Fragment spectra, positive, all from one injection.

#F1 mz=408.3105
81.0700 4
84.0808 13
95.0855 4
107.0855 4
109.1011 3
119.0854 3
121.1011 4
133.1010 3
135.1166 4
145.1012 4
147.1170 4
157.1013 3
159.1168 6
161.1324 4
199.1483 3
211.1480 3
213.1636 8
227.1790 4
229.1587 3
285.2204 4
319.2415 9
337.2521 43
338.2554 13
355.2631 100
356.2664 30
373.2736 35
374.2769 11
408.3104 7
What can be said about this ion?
Losses from the precursor: H2O + NH3 to 373.2736. Tentatively 7alpha-hydroxy-3-oxo-5beta-cholan-24-oate, CC(CCC(=O)O)C1CCC2C3C(O)CC4CC(=O)CCC4(C)C3CCC12C or a related isomer (C24H38O4, [M+NH4]+). Likely class: Steroids and steroid derivatives. Observed at 5.0 min.
Chance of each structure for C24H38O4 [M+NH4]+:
- 0.41 7alpha-hydroxy-3-oxo-5beta-cholan-24-oate, CC(CCC(=O)O)C1CCC2C3C(O)CC4CC(=O)CCC4(C)C3CCC12C
- 0.24 12alpha-hydroxy-3-oxo-5beta-cholan-24-oate, CC(CCC(=O)O)C1CCC2C3CCC4CC(=O)CCC4(C)C3CC(O)C12C
- 0.06 3beta-Hydroxy-11-oxo-5beta-cholan-24-oic Acid, CC(CCC(=O)O)C1CCC2C3CCC4CC(O)CCC4(C)C3C(=O)CC12C
- 0.05 CC(CCC(=O)O)C1CCC2C3CC(=O)C4CC(O)CCC4(C)C3CCC12C
- 0.24 not listed

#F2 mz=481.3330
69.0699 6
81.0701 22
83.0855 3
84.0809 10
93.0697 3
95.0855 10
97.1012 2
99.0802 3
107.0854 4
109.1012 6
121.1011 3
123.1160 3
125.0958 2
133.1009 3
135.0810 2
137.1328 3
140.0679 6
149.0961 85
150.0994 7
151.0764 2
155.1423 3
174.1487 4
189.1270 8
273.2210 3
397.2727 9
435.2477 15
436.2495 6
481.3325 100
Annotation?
Fragments with one fitting formula: 109.1012 C8H13+, 95.0855 C7H11+, 84.0809 C5H10N+, 81.0701 C6H9+, 69.0699 C5H9+. Observed at 5.0 min.

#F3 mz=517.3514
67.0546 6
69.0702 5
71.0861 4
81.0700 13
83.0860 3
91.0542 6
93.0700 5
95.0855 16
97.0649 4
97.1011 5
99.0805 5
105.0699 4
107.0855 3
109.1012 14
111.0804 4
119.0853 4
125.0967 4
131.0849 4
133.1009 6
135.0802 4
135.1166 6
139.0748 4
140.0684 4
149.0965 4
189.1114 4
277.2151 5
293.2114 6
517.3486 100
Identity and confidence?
Fragments with one fitting formula: 135.1166 C10H15+, 133.1009 C10H13+, 109.1012 C8H13+, 95.0855 C7H11+, 93.0700 C7H9+, 91.0542 C7H7+, 81.0700 C6H9+, 67.0546 C5H7+. Commonly read as 91.0542 (benzyl or tropylium), though other structures fit. Observed at 5.0 min.

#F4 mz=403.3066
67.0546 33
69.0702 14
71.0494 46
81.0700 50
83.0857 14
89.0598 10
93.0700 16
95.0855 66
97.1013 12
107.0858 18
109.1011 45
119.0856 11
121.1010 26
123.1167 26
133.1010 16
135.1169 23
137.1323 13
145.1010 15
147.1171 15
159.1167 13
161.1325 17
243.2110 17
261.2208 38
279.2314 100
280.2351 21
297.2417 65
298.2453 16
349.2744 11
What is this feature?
Losses from the precursor: 3 H2O to 349.2744. C22H43O6+; most likely C22H42O6 as [M+H]+. No structure assigned. Observed at 5.0 min.

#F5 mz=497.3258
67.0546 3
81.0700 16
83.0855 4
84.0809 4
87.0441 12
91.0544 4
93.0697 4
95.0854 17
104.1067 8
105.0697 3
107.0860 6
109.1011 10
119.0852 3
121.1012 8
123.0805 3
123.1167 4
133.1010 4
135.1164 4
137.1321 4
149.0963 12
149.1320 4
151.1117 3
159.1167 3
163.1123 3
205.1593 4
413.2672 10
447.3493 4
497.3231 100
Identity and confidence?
Fragments with one fitting formula: 133.1010 C10H13+, 109.1011 C8H13+, 107.0860 C8H11+, 104.1067 C5H14NO+, 95.0854 C7H11+, 87.0441 C4H7O2+, 84.0809 C5H10N+, 81.0700 C6H9+. Commonly read as 104.1067 (choline), 84.0809 (lysine or pipecolate immonium), though other structures fit. Observed at 5.0 min.

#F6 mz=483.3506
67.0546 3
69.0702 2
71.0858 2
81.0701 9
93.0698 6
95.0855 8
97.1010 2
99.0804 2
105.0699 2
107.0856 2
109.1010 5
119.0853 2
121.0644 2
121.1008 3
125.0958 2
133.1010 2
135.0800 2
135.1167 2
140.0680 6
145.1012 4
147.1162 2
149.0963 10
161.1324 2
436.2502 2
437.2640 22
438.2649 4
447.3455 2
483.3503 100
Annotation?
Fragments with one fitting formula: 145.1012 C11H13+, 119.0853 C9H11+, 109.1010 C8H13+, 107.0856 C8H11+, 95.0855 C7H11+, 93.0698 C7H9+, 81.0701 C6H9+, 67.0546 C5H7+. Observed at 5.0 min.

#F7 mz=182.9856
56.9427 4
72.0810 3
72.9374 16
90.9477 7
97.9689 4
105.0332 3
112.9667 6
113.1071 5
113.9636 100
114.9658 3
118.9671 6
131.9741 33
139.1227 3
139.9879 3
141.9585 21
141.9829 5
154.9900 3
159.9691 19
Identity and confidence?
Likely inorganic or metal-containing ion. Observed at 5.0 min.

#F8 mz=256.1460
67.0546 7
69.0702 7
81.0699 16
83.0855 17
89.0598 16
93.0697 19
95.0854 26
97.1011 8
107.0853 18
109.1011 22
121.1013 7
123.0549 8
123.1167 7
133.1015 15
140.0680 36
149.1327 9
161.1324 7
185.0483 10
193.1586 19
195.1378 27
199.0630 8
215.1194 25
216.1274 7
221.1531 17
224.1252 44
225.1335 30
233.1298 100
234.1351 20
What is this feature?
Fragments with one fitting formula: 149.1327 C11H17+, 133.1015 C10H13+, 109.1011 C8H13+, 107.0853 C8H11+, 95.0854 C7H11+, 93.0697 C7H9+, 83.0855 C6H11+, 81.0699 C6H9+. Observed at 5.0 min.

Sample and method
Source: Mus musculus
MS platform: Q Exactive
Run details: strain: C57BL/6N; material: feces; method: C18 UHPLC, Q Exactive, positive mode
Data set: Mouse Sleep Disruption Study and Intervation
